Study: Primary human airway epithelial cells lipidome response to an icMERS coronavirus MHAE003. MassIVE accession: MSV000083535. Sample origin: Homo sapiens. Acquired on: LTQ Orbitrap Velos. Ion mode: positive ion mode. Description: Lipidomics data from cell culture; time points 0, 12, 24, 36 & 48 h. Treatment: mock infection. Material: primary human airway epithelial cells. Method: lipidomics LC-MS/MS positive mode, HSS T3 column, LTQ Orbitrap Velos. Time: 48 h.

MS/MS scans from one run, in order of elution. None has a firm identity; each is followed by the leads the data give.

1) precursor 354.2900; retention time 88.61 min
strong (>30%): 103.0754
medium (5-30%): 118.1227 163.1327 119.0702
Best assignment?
Low-mass fragments fit 119.0702 C5H11O3+, 118.1227 C6H16NO+.

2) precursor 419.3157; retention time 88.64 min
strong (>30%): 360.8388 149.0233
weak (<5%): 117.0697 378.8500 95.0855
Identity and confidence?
Ion formula probably C26H43O4+. A better scan would help confirm this. Much of the strong signal is not assigned to this ion.

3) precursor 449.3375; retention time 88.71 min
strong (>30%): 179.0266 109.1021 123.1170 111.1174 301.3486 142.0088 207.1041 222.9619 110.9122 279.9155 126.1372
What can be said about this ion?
Ion formula probably C26H45N2O4+. A better scan would help confirm this.

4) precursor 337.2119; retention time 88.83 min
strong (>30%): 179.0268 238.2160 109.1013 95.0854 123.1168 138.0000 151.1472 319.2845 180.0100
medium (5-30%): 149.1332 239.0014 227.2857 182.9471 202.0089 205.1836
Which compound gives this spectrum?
Low-mass fragments fit 149.1332 C11H17+, 123.1168 C9H15+, 109.1013 C8H13+, 95.0854 C7H11+.

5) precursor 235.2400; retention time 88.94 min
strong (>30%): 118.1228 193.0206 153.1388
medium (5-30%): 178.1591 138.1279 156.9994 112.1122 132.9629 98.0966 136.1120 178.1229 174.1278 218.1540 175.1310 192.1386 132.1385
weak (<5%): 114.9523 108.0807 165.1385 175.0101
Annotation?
Possibly a dimer of the ion at 118.1228. Low-mass fragments fit 132.1385 C7H18NO+, 118.1228 C6H16NO+.

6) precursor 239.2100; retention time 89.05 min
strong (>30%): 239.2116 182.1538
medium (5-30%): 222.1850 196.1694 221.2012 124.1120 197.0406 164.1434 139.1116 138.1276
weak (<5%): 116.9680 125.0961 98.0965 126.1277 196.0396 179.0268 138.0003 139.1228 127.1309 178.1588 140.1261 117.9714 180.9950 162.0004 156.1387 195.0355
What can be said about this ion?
Ion C14H27N2O+, likely [M+H]+ of C14H26N2O; structure open. (p = 0.70).
Peaks:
  m/z 239.2116 precursor
  m/z 222.1850 C14H24NO+
  m/z 221.2012 C14H25N2+
  m/z 196.1694 C12H22NO+
  m/z 182.1538 C11H20NO+
  m/z 178.1588 C12H20N+
  m/z 164.1434 C11H18N+
  m/z 139.1228 C8H15N2+
  m/z 139.1116 C9H15O+
  m/z 138.1276 C9H16N+
  m/z 126.1277 C8H16N+
  m/z 125.0961 C8H13O+
  m/z 124.1120 C8H14N+
  m/z 98.0965 C6H12N+

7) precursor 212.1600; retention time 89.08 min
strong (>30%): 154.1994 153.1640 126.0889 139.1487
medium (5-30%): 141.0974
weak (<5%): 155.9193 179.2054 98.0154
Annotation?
Low-mass fragments fit 153.1640 C11H21+, 139.1487 C10H19+.

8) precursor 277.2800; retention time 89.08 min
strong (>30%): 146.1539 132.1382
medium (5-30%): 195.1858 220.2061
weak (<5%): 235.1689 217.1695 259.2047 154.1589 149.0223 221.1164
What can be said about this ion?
Not annotated.
